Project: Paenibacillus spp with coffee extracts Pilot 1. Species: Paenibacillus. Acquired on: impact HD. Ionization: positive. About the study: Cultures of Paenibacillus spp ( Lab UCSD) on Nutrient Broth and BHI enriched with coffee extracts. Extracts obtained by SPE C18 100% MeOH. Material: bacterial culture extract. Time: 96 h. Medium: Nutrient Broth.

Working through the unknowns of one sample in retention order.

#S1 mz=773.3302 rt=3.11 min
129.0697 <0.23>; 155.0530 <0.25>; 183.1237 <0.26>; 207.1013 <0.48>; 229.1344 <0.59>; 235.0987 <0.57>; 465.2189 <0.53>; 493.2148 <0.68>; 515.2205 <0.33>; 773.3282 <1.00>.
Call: Formula: undetermined. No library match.

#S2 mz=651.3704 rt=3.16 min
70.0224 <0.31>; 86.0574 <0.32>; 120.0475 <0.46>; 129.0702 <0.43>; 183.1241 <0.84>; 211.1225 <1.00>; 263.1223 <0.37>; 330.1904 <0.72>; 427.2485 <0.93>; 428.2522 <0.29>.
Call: Formula: undetermined. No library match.

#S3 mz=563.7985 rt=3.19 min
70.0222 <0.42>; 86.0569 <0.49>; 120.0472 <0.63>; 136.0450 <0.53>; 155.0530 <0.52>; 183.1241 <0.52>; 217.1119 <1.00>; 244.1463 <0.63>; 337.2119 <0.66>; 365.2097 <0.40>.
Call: Formula: undetermined. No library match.

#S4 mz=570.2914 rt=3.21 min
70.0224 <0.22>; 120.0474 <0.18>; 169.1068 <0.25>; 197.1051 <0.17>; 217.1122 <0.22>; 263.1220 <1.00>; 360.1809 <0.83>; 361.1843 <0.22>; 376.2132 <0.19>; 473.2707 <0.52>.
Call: Formula: undetermined. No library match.

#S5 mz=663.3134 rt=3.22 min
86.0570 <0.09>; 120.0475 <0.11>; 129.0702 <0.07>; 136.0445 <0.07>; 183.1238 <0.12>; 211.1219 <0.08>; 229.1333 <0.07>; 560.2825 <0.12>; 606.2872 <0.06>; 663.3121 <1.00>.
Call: Formula: undetermined. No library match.

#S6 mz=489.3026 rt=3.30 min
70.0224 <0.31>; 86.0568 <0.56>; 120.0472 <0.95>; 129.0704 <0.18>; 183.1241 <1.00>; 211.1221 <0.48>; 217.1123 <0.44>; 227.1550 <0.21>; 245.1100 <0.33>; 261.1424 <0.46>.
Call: Formula: undetermined. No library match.

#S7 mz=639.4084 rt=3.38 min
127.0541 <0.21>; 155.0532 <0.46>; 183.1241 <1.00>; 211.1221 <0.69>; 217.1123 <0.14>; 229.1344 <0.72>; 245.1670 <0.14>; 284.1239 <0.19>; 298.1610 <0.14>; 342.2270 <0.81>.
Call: Small ions: 127.0541 C10H7+. Formula: undetermined. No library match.

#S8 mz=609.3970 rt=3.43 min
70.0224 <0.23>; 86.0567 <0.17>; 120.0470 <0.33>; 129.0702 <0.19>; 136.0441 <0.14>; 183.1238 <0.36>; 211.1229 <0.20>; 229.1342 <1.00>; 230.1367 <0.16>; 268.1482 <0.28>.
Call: Formula: undetermined. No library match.

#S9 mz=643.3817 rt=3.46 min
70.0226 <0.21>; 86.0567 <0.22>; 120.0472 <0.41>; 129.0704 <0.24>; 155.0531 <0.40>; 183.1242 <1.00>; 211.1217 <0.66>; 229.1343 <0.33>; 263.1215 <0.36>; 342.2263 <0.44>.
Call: Formula: undetermined. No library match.

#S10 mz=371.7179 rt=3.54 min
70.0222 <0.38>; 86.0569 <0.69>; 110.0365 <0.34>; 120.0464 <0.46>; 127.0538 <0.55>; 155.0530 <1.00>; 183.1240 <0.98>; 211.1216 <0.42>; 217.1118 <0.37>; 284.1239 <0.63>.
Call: Small ions: 127.0538 C10H7+. Formula: undetermined. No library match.

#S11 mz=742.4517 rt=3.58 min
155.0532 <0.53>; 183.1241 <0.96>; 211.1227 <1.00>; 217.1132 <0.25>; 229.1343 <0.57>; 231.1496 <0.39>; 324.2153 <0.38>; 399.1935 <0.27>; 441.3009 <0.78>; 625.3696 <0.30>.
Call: Formula: undetermined. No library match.

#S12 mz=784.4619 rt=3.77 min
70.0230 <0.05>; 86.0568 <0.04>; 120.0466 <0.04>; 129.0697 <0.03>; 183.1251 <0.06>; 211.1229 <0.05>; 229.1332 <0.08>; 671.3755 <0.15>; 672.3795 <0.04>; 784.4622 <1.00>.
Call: Formula: undetermined. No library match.

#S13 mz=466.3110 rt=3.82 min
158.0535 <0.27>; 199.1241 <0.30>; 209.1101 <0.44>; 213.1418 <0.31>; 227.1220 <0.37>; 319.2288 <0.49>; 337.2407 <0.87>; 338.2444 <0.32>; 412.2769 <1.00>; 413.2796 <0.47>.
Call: Mass differences fit 3 H2O to 412.2769. Formula: undetermined. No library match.

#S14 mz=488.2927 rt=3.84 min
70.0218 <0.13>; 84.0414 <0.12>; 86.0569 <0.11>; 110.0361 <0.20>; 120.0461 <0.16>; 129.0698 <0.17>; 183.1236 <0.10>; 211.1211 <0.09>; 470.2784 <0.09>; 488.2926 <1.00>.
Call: Formula: undetermined. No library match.

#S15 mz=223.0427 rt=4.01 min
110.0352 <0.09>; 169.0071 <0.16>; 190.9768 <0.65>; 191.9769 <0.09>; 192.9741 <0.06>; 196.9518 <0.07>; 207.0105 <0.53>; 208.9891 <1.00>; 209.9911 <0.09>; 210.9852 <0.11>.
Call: Reads as inorganic or metal-containing ion. A better scan would help confirm this. (p = 0.72)

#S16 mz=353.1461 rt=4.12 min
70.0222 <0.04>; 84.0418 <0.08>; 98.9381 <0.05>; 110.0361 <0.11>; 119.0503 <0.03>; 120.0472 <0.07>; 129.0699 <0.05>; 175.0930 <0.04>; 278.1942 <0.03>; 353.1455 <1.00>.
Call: Formula: undetermined. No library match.

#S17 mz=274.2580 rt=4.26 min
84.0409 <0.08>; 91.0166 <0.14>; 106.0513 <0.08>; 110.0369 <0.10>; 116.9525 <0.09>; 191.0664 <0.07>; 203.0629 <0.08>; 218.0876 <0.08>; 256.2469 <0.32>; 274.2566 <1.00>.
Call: Mass differences fit H2O to 256.2469. Formula: undetermined. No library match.

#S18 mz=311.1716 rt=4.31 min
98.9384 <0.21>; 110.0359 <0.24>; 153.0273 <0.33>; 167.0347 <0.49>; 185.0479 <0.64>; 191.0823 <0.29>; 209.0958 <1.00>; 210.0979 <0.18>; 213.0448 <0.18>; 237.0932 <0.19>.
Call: Tentative formulas, best first: C14H23N4O4+ (60% of fragment height). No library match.

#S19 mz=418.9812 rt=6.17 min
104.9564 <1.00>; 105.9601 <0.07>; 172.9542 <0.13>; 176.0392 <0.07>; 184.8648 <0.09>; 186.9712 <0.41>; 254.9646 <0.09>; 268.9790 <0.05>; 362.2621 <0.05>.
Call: Reads as inorganic or metal-containing ion. (p = 0.80)

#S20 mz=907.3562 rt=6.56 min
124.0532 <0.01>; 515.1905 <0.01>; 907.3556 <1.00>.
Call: Ion formula probably C42H60NaO20+. A better scan would help confirm this. (p = 0.70)

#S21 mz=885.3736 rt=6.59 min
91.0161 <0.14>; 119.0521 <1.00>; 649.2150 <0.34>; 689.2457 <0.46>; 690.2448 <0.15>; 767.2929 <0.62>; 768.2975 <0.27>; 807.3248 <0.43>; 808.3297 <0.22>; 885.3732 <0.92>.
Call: Ion formula probably C42H61O20+. Another ion of the same compound would help confirm this.

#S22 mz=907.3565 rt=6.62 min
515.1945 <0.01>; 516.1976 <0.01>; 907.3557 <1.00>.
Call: Ion formula probably C42H60NaO20+. A better scan would help confirm this. (p = 0.70)

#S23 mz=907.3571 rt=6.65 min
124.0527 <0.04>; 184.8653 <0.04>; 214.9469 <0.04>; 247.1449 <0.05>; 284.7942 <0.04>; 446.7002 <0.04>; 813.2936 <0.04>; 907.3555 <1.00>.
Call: Ion formula probably C42H60NaO20+. A better scan would help confirm this.

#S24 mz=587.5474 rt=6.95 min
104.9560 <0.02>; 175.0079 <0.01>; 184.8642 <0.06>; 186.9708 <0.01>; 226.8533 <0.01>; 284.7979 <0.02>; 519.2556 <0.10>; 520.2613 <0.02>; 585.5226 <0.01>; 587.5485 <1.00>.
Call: Reads as inorganic or metal-containing ion. A better scan would help confirm this. (p = 0.78)

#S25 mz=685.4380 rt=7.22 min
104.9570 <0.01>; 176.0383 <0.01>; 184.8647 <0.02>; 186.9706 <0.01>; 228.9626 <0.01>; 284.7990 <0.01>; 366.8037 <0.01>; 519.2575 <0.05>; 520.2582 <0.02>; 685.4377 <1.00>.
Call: Ion formula probably C42H63NaO4P+. Another ion of the same compound would help confirm this.

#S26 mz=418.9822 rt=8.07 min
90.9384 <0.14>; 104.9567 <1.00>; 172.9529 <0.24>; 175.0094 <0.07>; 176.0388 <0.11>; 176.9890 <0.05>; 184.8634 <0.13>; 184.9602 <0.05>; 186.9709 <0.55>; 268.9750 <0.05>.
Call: Reads as inorganic or metal-containing ion. (p = 0.80)

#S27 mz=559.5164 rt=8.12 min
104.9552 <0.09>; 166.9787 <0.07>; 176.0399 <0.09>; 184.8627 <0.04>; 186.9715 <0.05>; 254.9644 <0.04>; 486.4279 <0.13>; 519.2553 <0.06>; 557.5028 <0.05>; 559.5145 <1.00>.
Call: Reads as inorganic or metal-containing ion. A better scan would help confirm this. (p = 0.78)

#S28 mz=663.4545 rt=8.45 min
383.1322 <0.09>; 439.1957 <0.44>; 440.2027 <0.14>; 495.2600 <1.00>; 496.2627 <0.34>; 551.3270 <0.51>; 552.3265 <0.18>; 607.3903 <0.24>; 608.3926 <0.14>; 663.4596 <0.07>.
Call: Ion formula probably C42H64O4P+. The call may need more than this one scan. Some main peaks are unassigned, so the spectrum may be mixed.

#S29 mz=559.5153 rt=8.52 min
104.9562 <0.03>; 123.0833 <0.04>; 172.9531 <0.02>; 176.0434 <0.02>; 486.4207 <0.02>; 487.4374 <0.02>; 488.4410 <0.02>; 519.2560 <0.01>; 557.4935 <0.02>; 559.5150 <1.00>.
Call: Reads as inorganic or metal-containing ion. A better scan would help confirm this. (p = 0.76)

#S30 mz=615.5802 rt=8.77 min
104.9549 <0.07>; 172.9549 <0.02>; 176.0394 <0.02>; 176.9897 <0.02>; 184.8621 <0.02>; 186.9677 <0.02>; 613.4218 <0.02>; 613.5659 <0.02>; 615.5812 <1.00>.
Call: Reads as inorganic or metal-containing ion. (p = 0.80)
